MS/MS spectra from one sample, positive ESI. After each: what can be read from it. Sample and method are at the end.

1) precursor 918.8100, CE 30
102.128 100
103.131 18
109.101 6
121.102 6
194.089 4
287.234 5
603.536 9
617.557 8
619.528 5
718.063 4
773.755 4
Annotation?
Fragments with one fitting formula: 109.101 C8H13+, 102.128 C6H16N+. The spectrum may be mixed. RT 1236 s.

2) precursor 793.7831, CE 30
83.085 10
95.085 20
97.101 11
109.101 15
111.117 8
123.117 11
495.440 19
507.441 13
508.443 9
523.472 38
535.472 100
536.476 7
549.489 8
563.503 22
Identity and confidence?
Best ion formula, uncertain: C51H102NO4+. The selected precursor is its M+1 isotope peak. The spectrum may be mixed. RT 1236 s.

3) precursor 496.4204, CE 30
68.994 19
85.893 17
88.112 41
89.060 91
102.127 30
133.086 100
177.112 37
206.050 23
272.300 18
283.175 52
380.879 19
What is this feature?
Best ion formula, uncertain: C26H58NO7+. RT 1236 s.
Assigned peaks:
283.175 C12H27O7+

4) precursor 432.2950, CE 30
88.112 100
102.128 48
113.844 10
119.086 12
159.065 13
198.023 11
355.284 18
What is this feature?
Best ion formula, uncertain: C22H42NO7+. The spectrum may be mixed. RT 1236 s.
Assigned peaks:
355.284 C21H39O4+ (loss of CH3NO3)
159.065 C7H11O4+
119.086 C9H11+
102.128 C6H16N+
88.112 C5H14N+
Structure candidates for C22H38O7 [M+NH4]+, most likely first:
Ascorbyl palmitate, CCCCCCCCCCCCCCCC(=O)OCC(O)C1OC(=O)C(O)=C1O (0.14)
something else (0.86)

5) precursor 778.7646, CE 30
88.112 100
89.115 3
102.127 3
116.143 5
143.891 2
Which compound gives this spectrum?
Best ion formula, uncertain: C50H100NO4+. This scan alone may not settle the call. RT 1237 s.

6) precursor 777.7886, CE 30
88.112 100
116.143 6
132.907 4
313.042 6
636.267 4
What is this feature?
Fragments with one fitting formula: 116.143 C7H18N+, 88.112 C5H14N+. RT 1237 s.

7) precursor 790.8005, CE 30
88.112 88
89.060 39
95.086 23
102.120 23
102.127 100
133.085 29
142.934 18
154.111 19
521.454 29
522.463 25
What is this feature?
Fragments with one fitting formula: 102.127 C6H16N+, 95.086 C7H11+, 89.060 C4H9O2+, 88.112 C5H14N+. Commonly read as 89.060 (polyethylene glycol unit), though other structures fit. RT 1237 s.

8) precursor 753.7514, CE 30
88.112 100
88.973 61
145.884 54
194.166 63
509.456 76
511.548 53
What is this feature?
Best ion formula, uncertain: C48H98NO4+. The selected precursor is its M+1 isotope peak. RT 1237 s.

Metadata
Acquired on: Thermo Orbitrap ID-X Tribrid
Study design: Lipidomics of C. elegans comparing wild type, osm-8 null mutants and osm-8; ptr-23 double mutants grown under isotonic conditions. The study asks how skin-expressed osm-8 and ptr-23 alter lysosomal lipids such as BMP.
Method: positive mode lipidomics, C18
Run type: pooled QC
Sample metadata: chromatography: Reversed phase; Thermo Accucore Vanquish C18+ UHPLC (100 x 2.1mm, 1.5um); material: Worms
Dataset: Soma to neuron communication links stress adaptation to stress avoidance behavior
